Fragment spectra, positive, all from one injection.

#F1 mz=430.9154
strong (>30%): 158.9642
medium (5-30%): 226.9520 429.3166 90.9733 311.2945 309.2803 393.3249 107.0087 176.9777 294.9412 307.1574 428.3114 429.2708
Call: Reads as inorganic or metal-containing ion. Confidence 0.80. Retention time: 43.4 min.

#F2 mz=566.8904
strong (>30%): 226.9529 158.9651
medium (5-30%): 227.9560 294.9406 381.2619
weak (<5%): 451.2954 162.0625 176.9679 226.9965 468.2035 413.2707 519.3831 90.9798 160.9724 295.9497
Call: Reads as inorganic or metal-containing ion. Confidence 0.80. Retention time: 43.4 min.

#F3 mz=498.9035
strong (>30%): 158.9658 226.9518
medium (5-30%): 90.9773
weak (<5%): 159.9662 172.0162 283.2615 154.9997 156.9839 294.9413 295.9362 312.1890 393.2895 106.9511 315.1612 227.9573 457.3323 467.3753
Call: Reads as inorganic or metal-containing ion. Confidence 0.80. Retention time: 43.4 min.

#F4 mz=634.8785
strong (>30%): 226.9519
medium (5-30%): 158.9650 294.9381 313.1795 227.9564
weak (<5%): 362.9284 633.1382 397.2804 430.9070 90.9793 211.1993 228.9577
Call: Reads as inorganic or metal-containing ion. Confidence 0.80. Retention time: 43.3 min.

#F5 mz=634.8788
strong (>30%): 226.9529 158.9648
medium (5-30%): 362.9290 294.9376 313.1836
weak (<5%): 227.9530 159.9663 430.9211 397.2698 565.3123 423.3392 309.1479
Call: Reads as inorganic or metal-containing ion. Confidence 0.80. Retention time: 43.3 min.

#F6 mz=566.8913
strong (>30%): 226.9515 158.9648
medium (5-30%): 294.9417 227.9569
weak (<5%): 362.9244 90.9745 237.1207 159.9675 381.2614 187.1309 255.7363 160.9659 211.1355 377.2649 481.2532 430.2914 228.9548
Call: Reads as inorganic or metal-containing ion. Confidence 0.80. Retention time: 43.4 min.

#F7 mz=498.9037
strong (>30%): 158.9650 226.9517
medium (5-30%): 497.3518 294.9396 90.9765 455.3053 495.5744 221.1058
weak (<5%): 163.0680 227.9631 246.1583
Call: Reads as inorganic or metal-containing ion. Confidence 0.80. Retention time: 43.3 min.

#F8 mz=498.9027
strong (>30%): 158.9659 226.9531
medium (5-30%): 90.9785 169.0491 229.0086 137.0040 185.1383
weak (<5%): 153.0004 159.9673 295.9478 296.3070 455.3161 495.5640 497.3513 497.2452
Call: Reads as inorganic or metal-containing ion. Confidence 0.80. Retention time: 43.4 min.

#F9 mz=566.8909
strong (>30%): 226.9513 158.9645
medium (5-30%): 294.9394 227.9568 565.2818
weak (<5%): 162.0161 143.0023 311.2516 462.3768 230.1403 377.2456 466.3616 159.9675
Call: Reads as inorganic or metal-containing ion. Confidence 0.80. Retention time: 43.4 min.

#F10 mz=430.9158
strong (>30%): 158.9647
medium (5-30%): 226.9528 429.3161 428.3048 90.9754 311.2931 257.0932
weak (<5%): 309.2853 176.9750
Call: Reads as inorganic or metal-containing ion. Confidence 0.80. Retention time: 43.4 min.

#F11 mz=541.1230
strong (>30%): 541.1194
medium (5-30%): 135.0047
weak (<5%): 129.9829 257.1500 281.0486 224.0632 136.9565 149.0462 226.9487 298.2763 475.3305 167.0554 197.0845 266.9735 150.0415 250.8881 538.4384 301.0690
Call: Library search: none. Tentative formulas, best first: C19H31KN6O4PS2+ (80% of fragment height). Low-mass fragments fit 149.0462 C6H5N4O+. Retention time: 43.4 min.

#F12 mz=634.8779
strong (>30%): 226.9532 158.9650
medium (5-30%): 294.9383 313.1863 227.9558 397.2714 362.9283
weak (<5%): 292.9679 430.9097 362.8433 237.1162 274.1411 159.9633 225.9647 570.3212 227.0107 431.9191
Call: Reads as inorganic or metal-containing ion. Confidence 0.80. Retention time: 43.4 min.

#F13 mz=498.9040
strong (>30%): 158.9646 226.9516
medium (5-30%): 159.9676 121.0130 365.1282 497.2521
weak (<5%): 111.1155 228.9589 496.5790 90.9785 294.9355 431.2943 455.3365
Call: Reads as inorganic or metal-containing ion. Confidence 0.80. Retention time: 43.4 min.

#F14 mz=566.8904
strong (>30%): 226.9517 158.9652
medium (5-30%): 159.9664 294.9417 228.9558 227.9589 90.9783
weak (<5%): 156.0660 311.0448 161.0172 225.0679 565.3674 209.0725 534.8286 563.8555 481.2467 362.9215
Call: Reads as inorganic or metal-containing ion. Confidence 0.80. Retention time: 43.4 min.

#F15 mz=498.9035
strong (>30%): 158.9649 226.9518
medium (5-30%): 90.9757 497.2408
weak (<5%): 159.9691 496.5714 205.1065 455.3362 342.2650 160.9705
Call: Reads as inorganic or metal-containing ion. Confidence 0.80. Retention time: 43.4 min.

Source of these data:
Sample origin: Pseudomonas aeruginosa
MS platform: maXis
Preparation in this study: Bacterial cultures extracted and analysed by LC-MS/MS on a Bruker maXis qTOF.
Strain: PAO1 phzF2 transposon mutant
Genotype: phzF2 transposon insertion mutant
Study: Paeruginosa PAO1 - PhzF2 metabolomics
